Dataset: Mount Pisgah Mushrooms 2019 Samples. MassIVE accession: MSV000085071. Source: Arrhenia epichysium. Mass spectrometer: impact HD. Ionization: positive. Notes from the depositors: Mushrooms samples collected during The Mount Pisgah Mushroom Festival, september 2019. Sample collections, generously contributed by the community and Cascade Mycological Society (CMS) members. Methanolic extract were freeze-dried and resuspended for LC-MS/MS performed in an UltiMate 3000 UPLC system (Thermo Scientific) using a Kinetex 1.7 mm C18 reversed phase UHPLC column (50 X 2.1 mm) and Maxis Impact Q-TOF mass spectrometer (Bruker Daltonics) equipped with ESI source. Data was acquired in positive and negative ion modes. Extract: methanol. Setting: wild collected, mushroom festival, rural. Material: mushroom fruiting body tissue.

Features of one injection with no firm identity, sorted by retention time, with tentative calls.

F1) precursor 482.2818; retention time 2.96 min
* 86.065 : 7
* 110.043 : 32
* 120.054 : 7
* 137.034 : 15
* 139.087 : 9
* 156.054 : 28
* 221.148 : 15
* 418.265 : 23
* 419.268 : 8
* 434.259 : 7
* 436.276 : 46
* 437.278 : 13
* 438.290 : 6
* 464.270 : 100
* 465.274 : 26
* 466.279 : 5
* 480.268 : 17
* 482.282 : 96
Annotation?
Mass differences fit H2O to 464.270, CH2O2 to 436.276, CH2O2 + H2O to 418.265. Fragments with one fitting formula: 139.087 C7H11N2O+. Formula: undetermined. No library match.

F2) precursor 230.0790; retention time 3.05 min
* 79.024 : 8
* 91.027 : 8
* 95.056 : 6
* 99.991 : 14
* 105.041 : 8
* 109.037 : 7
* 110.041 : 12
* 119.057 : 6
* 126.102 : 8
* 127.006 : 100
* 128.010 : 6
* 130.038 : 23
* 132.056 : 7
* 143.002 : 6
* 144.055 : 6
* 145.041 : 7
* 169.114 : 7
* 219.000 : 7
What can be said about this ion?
Formula: undetermined. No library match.

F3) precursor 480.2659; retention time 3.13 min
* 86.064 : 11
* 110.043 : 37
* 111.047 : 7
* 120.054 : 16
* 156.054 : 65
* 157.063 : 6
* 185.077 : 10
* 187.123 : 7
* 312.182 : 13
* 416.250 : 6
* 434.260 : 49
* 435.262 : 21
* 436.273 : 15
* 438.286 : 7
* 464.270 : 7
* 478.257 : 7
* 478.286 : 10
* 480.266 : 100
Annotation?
Mass differences fit CH2O2 to 434.260. Formula: undetermined. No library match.

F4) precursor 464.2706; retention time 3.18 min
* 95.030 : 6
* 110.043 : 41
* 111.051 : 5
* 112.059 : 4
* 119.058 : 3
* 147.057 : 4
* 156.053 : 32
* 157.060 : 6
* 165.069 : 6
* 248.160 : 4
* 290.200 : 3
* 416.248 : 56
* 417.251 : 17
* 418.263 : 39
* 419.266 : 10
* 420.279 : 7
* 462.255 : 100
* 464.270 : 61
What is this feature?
Mass differences fit CH2O2 to 418.263. Fragments with one fitting formula: 157.060 C6H9N2O3+. Formula: undetermined. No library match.

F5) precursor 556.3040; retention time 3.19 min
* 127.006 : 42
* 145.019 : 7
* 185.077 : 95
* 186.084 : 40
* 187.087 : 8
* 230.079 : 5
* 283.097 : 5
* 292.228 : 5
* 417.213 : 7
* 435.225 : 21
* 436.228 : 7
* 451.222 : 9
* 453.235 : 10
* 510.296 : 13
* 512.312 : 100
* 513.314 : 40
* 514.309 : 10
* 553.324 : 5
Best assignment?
Mass differences fit CO2 to 512.312, CH2O2 to 510.296. Formula: undetermined. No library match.

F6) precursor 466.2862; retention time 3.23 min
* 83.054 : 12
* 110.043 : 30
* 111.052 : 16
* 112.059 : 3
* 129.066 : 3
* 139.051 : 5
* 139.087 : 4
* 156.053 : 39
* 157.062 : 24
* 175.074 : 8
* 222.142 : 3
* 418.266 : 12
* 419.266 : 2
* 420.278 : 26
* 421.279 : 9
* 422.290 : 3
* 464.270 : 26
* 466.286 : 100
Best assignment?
Mass differences fit CH2O2 to 420.278. Fragments with one fitting formula: 139.087 C7H11N2O+, 129.066 C5H9N2O2+. Formula: undetermined. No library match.

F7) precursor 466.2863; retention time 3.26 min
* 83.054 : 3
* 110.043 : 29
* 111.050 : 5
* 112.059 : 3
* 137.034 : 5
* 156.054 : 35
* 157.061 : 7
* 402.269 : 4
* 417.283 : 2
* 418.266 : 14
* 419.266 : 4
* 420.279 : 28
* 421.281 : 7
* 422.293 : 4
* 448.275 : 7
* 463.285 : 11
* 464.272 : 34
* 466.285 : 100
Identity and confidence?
Mass differences fit H2O to 448.275, CH2O2 to 420.279, CH2O2 + H2O to 402.269. Fragments with one fitting formula: 137.034 C6H5N2O2+. Formula: undetermined. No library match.

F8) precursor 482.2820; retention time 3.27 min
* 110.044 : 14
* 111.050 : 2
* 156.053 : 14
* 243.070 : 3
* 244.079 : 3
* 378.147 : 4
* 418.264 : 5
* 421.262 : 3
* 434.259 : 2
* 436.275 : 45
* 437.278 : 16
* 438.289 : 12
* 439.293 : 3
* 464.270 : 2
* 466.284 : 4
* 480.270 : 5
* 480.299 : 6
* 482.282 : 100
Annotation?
Mass differences fit CH2O2 to 436.275, CH2O2 + H2O to 418.264. Formula: undetermined. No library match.
